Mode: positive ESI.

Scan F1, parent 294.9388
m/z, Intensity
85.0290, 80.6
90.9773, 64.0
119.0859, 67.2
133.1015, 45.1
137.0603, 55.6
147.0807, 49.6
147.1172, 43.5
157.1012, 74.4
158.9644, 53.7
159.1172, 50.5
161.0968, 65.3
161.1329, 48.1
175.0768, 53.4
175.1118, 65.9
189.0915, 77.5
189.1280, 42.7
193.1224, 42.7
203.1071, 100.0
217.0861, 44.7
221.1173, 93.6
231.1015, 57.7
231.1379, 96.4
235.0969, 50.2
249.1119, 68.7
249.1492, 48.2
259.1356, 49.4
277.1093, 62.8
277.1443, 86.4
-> Likely inorganic or metal-containing ion. This scan alone may not settle the call. (p = 0.78). RT 0.6 min.

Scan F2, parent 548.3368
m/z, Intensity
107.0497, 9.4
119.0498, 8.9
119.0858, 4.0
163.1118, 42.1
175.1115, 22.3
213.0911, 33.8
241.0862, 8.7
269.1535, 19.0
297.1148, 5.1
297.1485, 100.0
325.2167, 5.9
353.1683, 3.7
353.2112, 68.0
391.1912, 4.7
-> Fragments with one fitting formula: 107.0497 C7H7O+. Tentative formulas, best first: C34H46NO5+, score 0.72. RT 11.0 min.

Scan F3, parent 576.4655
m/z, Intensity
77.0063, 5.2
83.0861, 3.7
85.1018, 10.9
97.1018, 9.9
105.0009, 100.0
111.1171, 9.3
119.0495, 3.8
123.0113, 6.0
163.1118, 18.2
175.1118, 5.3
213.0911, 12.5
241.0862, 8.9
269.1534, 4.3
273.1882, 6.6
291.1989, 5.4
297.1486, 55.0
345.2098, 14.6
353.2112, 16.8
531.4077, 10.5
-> Likely formula C32H62O5S ([M+NH4]+, ion C32H66NO5S+). Class: Carboxylic acids and derivatives. (p = 0.88). RT 11.1 min.

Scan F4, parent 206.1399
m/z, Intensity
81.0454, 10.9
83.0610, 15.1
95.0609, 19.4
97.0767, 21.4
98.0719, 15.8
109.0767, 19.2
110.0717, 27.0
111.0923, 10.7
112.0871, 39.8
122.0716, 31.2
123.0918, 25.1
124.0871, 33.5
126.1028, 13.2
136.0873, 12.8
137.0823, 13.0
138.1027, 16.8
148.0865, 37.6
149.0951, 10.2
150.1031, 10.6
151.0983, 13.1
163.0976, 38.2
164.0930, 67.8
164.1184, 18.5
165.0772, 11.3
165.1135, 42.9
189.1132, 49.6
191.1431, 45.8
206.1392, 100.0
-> Losses from the precursor: NH3 to 189.1132, C3H6 to 164.0930. Fragments with one fitting formula: 124.0871 C6H10N3+, 123.0918 C7H11N2+, 122.0716 C6H8N3+, 112.0871 C5H10N3+, 110.0717 C5H8N3+. Often a marker: 110.0717 (histidine immonium); isomers are possible. RT 11.5 min.

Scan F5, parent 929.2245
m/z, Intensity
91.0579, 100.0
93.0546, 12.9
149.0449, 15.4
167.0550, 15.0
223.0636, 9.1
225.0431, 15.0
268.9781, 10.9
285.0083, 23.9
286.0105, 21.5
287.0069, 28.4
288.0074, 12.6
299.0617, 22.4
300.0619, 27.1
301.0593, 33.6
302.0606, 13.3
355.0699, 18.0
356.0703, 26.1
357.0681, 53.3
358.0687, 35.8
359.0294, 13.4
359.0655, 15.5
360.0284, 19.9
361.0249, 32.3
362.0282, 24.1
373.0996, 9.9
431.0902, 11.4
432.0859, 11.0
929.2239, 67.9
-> Fragments with one fitting formula: 93.0546 C3H9O3+. RT 12.9 min.

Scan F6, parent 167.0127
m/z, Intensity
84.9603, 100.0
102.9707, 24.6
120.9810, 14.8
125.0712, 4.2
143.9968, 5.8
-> Likely inorganic or metal-containing ion. (p = 0.80). RT 14.4 min.

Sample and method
MS platform: Q Exactive
Run type: blank
Project: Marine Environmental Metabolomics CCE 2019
